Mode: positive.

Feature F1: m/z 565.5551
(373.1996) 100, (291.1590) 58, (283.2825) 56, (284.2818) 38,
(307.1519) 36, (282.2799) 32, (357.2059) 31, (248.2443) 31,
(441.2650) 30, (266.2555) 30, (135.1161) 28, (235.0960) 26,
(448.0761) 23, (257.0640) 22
Ion formula probably C36H71N2O2+. What was isolated is the M+2 isotope of that ion. RT 9.9 min.

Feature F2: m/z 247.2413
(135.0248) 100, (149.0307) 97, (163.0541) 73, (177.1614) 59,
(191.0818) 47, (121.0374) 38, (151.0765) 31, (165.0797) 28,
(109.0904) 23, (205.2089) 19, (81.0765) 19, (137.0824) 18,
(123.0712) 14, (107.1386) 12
Composition C18H31+; not identified further. A better scan would help confirm this. Much of the strong signal is not assigned to this ion. RT 9.9 min.

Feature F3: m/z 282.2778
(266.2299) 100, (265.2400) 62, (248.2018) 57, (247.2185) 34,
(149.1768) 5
Ion formula probably C18H36NO+. Much of the strong signal is not assigned to this ion. RT 9.9 min.

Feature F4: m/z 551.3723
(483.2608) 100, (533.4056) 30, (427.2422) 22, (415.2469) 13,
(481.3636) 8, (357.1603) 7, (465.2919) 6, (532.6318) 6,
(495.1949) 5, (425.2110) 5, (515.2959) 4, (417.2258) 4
Ion formula probably C35H51O5+. A better scan would help confirm this. Much of the strong signal is not assigned to this ion. RT 10.0 min.

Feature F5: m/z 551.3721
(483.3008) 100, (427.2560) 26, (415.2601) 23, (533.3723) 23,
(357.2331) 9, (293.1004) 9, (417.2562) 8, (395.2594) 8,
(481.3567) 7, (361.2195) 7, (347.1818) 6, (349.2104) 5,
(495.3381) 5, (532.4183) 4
Ion formula probably C35H51O5+. A better scan would help confirm this. Much of the strong signal is not assigned to this ion. RT 9.8 min.

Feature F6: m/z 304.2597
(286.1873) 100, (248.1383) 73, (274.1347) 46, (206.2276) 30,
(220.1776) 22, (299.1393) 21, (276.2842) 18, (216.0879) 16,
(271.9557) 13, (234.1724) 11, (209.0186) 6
Ion formula probably C18H35NNaO+. This ion alone may not settle the call. Much of the strong signal is not assigned to this ion. RT 10.0 min.

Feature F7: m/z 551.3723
(233.0804) 100 (C13H13O4+), (293.1380) 75 (C16H21O5+), (289.1429) 35 (C17H21O4+), (359.1844) 29 (C21H27O5+),
(427.2470) 28 (C26H35O5+), (483.3091) 27 (C30H43O5+), (357.2054) 22 (C22H29O4+), (277.1431) 19 (C16H21O4+),
(415.2471) 18 (C25H35O5+), (409.2365) 18 (C26H33O4+), (275.1272) 17 (C16H19O4+), (397.2370) 16 (C25H33O4+),
(343.1900) 14 (C21H27O4+), (339.1945) 12 (C22H27O3+)
Ion formula probably C35H51O5+. Class: Prenol lipids. RT 10.0 min.

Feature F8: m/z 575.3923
(177.0541) 100 (C10H9O3+), (293.2631) 23, (575.3957) 11 (C34H55O7+ (precursor)), (293.7644) 10,
(433.8989) 8, (145.0281) 6 (C9H5O2+), (434.4001) 6, (294.2635) 5
Tentatively COc1cc(C=CC(=O)OCC2COC(=O)CCCCCCCCCCCCCCCCCCCCO2)ccc1O (C34H54O7, [M+H]+). RT 9.8 min.
Ranked candidates for C34H54O7 [M+H]+: COc1cc(C=CC(=O)OCC2COC(=O)CCCCCCCCCCCCCCCCCCCCO2)ccc1O (0.54); other (0.46)

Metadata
Source given for the study: soil microbial community
Mass spectrometer: LTQ Orbitrap Velos Pro
Preparation in this study: Soil extracted with MPLEx (chloroform/methanol/water); lipid layer analysed by reversed-phase LC-MS/MS (CSH C18, 34 min gradient) on an LTQ Orbitrap Velos Pro, positive mode, HCD and CID.
This injection: method: LC-MS/MS positive mode, reversed-phase lipidomics; material: arid grassland soil; time: 30 min after wet-up; treatment: rewetting with water to 19% gravimetric water
Dataset: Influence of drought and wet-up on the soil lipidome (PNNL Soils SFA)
Tags: soil lipidomics, drought, wet-up
